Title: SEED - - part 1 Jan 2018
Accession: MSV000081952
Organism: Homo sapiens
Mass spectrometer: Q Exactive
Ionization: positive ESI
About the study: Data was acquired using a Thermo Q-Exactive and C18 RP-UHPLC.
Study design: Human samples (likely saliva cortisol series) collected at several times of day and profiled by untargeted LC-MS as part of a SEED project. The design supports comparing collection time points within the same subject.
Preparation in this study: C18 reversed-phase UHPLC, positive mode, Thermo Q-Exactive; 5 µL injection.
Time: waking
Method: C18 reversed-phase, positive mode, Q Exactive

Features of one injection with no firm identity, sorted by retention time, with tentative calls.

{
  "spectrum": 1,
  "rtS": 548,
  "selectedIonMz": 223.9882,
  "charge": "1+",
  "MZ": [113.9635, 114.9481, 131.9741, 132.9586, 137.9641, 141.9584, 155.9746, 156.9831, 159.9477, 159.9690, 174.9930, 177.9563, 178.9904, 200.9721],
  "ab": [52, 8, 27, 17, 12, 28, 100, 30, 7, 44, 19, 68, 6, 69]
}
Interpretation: Reads as inorganic or metal-containing ion.

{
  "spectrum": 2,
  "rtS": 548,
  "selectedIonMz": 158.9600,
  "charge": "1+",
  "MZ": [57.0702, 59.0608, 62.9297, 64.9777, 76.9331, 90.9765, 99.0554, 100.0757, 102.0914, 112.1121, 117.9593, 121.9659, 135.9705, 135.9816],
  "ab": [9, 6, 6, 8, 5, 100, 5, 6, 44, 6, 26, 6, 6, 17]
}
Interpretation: Reads as inorganic or metal-containing ion.

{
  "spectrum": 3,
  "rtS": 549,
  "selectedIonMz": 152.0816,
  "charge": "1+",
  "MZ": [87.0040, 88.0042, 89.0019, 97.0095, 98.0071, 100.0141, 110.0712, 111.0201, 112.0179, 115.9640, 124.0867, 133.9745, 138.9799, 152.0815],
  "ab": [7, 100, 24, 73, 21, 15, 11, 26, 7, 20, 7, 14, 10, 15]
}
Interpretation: Best ion formula, uncertain: C7H10N3O+. This scan alone may not settle the call. Much of the strong signal is not assigned to this ion.

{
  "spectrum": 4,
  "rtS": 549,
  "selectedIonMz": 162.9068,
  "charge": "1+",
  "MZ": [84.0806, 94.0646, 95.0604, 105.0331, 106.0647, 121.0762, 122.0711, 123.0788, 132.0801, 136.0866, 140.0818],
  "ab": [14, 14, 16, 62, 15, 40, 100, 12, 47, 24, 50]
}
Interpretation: No annotation.

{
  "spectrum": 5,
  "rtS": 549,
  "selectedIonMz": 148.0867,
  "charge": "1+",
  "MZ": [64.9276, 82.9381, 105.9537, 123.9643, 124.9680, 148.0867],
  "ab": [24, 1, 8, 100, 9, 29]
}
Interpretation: Best ion formula, uncertain: C8H10N3+. Another ion of the same compound would help confirm this. Much of the strong signal is not assigned to this ion.

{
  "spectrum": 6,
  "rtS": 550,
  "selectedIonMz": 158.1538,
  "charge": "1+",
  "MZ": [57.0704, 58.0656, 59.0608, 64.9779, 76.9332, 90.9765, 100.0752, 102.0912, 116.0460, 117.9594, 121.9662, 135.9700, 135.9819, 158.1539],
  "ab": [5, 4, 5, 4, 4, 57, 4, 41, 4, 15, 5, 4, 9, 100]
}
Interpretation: C9H20NO+; most likely C9H19NO as [M+H]+. No structure assigned.

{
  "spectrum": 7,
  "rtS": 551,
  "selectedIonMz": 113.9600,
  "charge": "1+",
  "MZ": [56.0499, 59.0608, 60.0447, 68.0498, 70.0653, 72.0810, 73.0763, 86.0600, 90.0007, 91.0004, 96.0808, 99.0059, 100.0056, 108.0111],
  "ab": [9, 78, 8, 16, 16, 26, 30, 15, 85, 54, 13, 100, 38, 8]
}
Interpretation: Unknown.

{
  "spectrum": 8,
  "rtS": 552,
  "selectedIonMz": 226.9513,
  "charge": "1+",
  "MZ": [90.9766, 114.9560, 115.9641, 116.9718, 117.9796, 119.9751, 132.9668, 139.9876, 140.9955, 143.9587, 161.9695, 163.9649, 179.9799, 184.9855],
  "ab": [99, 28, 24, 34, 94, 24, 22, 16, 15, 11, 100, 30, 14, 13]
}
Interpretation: Reads as inorganic or metal-containing ion.
